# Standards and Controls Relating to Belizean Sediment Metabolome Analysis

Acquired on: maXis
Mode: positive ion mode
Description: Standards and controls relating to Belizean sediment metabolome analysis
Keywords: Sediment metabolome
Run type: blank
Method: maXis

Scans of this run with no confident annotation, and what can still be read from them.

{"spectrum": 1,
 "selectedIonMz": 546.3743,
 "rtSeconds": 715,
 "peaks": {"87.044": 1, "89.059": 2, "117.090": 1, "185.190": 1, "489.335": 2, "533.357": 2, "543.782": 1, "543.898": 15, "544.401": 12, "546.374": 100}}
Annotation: Small ions: 117.090 C6H13O2+, 89.059 C4H9O2+. Formula: undetermined. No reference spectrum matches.

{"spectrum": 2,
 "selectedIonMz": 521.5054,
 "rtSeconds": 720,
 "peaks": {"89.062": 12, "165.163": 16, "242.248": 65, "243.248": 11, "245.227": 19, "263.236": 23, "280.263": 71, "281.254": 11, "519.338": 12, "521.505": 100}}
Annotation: Small ions: 165.163 C12H21+. Formula: undetermined. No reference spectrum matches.

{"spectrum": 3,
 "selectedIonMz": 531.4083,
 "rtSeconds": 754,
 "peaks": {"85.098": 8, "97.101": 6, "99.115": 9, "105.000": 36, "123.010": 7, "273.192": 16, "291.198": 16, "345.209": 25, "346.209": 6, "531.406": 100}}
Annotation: Best ion formula, uncertain: C30H59O5S+. This scan alone may not settle the call.

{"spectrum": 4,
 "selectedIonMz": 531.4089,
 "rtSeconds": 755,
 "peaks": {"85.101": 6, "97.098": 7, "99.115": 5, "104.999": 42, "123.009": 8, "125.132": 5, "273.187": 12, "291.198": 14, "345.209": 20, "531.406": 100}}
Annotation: Tentatively CCCCCCCCCCCCOC(=O)CCSCCC(=O)OCCCCCCC(O)CCCCC or a related isomer (C30H58O5S, [M+H]+). This scan alone may not settle the call.
Peak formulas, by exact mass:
- 531.406 C30H59O5S+ (precursor)
- 291.198 C15H31O3S+
- 273.187 C15H29O2S+
- 125.132 C9H17+
- 104.999 C3H5O2S+
- 85.101 C6H13+
Ranked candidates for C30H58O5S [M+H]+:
- Didodecyl 3,3'-sulphinylbispropionate, CCCCCCCCCCCCOC(=O)CC[S+]([O-])CCC(=O)OCCCCCCCCCCCC 0.19
- CCCCCCCCCCCCOC(=O)CCSCCC(=O)OCCCCCCC(O)CCCCC 0.10
- not listed 0.71

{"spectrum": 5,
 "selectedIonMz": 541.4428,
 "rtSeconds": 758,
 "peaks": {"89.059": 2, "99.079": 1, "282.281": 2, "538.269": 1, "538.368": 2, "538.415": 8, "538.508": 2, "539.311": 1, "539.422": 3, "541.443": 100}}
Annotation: Small ions: 89.059 C4H9O2+. Commonly read as 89.059 (polyethylene glycol unit), though other structures fit. Formula: undetermined. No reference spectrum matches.

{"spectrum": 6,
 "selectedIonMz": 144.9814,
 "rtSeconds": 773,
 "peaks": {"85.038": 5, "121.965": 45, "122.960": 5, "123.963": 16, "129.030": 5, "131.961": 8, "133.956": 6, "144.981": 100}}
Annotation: Likely inorganic or metal-containing ion.

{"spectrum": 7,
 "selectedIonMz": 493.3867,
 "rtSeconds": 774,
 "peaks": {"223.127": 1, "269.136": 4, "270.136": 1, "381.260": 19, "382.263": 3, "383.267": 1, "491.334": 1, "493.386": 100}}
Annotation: Ion C28H54NaO5+, likely [M+Na]+ of C28H54O5; structure open.
Peak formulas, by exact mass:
- 493.386 C28H54NaO5+ (precursor)
- 381.260 C20H38NaO5+ (loss of C8H16)
Ranked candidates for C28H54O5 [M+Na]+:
- 2-ethylhexyl 6-[6-(2-ethylhexoxy)-6-oxohexoxy]hexanoate, CCCCC(CC)COC(=O)CCCCCOCCCCCC(=O)OCC(CC)CCCC 0.21
- CCCCC(CC)COC(=O)CC(OCC(CC)CCCC)C(=O)OCC(CC)CCCC (in silico) 0.03
- not listed 0.76

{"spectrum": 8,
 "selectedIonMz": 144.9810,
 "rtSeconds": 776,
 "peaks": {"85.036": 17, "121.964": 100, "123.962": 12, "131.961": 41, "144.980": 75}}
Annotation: Likely inorganic or metal-containing ion.

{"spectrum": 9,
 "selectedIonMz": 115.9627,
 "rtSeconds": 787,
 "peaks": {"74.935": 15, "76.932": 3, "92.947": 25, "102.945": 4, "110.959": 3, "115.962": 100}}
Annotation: Likely inorganic or metal-containing ion. This scan alone may not settle the call.

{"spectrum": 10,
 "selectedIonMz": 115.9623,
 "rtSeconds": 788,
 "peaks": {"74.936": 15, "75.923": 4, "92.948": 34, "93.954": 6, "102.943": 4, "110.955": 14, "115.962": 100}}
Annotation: Likely inorganic or metal-containing ion. This scan alone may not settle the call.

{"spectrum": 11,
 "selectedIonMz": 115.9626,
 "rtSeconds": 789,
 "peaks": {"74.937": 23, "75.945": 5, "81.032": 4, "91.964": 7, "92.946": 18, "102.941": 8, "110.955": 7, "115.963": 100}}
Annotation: Likely inorganic or metal-containing ion. This scan alone may not settle the call.

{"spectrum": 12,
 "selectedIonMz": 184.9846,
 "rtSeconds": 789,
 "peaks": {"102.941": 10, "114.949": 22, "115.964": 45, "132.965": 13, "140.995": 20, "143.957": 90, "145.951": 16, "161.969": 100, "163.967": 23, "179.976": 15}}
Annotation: Likely inorganic or metal-containing ion.

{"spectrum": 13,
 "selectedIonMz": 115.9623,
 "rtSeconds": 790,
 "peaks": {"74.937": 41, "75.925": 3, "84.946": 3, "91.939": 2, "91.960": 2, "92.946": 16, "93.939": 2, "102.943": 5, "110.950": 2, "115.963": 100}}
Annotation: Likely inorganic or metal-containing ion. This scan alone may not settle the call.

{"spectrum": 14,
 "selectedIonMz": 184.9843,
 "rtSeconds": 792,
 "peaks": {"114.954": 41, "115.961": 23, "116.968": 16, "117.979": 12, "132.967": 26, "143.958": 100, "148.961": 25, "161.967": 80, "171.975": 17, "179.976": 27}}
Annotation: Likely inorganic or metal-containing ion.

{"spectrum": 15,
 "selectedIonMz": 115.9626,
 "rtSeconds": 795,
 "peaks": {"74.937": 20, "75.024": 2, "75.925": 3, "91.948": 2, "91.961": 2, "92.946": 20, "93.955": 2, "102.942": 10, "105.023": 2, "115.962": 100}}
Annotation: Likely inorganic or metal-containing ion. This scan alone may not settle the call.

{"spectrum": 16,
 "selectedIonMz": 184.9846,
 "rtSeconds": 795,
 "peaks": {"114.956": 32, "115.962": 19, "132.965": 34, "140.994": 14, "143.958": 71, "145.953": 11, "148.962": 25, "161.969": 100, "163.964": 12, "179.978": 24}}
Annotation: Likely inorganic or metal-containing ion.

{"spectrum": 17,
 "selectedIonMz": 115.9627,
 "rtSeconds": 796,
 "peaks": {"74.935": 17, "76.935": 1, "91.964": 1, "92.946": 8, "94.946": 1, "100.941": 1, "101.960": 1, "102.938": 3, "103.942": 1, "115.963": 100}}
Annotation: Likely inorganic or metal-containing ion. This scan alone may not settle the call.

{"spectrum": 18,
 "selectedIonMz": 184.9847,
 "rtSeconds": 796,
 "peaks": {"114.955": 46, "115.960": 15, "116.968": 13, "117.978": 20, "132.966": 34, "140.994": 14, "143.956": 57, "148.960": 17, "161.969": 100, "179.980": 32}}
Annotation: Likely inorganic or metal-containing ion.

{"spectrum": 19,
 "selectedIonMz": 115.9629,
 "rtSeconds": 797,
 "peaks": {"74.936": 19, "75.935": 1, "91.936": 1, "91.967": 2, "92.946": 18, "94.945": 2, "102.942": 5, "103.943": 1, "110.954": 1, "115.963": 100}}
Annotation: Likely inorganic or metal-containing ion.

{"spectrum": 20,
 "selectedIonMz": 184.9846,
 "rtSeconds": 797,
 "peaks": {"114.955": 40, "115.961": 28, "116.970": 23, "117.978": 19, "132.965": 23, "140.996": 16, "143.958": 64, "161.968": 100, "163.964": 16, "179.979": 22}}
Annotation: Likely inorganic or metal-containing ion.

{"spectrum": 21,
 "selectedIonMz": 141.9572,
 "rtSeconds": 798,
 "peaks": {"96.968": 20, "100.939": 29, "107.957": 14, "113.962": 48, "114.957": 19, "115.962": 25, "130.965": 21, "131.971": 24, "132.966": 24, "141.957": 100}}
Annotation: Likely inorganic or metal-containing ion.

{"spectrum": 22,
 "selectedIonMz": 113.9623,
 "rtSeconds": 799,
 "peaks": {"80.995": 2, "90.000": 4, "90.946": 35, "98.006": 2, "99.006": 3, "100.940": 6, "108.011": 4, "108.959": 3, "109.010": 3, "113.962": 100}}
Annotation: Likely inorganic or metal-containing ion.

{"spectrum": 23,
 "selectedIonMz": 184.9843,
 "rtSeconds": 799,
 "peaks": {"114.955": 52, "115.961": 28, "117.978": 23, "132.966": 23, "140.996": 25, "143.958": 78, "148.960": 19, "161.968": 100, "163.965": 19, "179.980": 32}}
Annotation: Likely inorganic or metal-containing ion.

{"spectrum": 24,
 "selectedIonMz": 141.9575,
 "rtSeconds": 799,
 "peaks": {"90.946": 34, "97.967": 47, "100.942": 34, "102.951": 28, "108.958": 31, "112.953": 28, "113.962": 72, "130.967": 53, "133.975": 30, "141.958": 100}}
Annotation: Likely inorganic or metal-containing ion.

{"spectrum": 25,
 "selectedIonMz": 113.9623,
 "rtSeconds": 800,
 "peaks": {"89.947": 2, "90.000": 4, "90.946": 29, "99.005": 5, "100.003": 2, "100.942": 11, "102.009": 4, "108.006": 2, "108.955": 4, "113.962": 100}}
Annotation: Likely inorganic or metal-containing ion.

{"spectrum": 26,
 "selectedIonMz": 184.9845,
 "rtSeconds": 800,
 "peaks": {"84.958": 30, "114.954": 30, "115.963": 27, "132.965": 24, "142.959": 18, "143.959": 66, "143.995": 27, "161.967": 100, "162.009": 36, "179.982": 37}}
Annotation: Likely inorganic or metal-containing ion.

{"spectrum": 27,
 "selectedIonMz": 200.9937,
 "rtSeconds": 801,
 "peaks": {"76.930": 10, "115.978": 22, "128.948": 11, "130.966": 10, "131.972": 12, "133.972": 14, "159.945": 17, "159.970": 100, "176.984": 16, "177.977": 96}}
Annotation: Likely inorganic or metal-containing ion.

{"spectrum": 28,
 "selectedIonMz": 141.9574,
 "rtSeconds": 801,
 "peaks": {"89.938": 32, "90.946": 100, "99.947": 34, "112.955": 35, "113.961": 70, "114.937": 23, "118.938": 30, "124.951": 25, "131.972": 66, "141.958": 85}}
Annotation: Likely inorganic or metal-containing ion.

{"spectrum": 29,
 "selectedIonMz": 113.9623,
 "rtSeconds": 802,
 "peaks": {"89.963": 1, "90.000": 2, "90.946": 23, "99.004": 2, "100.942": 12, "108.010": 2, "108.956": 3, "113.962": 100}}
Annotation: Likely inorganic or metal-containing ion.

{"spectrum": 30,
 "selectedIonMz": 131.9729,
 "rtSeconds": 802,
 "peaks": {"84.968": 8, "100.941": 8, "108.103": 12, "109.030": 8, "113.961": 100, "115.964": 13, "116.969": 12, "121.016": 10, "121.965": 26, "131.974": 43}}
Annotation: Likely inorganic or metal-containing ion.
